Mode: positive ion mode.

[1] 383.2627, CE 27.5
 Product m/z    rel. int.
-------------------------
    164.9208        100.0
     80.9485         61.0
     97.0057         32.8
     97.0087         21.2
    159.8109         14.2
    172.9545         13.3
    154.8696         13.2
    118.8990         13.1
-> Tentative composition C21H36NO5+. The selected precursor is its M+1 isotope peak. RT = 1.6 min

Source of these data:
Organism: Homo sapiens
Acquired on: Thermo Q Exactive Orbitrap
This injection: time: day 19; method: hexane phase; reversed phase C18; positive mode; treatment: adipogenic differentiation cocktail; strain: TERT-hWA; extract: hexane phase; material: Adipocyte spheroids
Title: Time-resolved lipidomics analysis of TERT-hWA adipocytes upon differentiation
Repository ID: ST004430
